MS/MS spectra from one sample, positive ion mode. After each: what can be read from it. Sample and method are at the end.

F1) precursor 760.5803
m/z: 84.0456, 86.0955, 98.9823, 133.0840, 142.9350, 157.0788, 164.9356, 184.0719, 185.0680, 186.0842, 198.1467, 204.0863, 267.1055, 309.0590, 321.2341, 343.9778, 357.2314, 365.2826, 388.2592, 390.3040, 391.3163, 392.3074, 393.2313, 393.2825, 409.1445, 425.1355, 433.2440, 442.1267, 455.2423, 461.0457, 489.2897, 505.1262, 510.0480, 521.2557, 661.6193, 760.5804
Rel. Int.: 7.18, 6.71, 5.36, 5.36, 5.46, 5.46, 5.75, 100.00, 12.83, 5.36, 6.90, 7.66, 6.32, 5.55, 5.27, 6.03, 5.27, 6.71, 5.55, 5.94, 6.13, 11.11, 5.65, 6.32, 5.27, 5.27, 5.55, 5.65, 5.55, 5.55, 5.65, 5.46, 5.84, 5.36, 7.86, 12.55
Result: Probably PC 34:1, C42H82NO8P, as [M+H]+. Retention time: 8.0 min.
Assigned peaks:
- 86.0955: C5H12N+
- 184.0719: C5H15NO4P+
- 185.0680: C8H11NO4+•
- 204.0863: C8H14NO5+
- 388.2592: C20H39NO4P+
- 760.5804: precursor

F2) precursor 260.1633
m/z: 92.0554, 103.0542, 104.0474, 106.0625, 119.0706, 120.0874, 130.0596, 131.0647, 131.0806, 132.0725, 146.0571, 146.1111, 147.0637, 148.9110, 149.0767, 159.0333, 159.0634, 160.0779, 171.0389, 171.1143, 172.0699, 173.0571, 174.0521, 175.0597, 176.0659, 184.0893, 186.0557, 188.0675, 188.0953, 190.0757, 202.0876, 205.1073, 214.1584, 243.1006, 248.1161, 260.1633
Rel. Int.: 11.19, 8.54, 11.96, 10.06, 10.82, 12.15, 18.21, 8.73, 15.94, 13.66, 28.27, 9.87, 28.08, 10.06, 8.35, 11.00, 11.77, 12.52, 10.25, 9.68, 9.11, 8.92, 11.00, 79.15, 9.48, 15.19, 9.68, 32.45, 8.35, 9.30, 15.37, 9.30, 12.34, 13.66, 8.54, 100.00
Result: Ion formula probably C16H22NO2+. Much of the strong signal is not assigned to this ion. Retention time: 7.1 min.

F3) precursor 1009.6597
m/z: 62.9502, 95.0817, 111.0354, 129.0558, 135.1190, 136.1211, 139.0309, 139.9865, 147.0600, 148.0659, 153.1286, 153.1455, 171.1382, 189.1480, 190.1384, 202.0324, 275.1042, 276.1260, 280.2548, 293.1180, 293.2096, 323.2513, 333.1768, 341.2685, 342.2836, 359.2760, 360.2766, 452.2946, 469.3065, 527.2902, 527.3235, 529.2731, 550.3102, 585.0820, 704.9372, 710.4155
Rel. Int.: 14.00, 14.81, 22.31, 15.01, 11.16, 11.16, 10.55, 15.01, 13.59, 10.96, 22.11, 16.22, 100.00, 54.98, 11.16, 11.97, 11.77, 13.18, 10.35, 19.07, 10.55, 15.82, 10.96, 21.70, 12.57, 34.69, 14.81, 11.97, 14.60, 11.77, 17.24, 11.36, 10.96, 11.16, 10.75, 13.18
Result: Ion formula probably C52H97O18+. This ion alone may not settle the call. Retention time: 7.5 min.

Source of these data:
Species: Pseudomonas aeruginosa
Instrument: maXis
Strain: PA14
Treatment: no bicarbonate (control)
Title: Bicarbonate and Pseudomonas 3D
Repository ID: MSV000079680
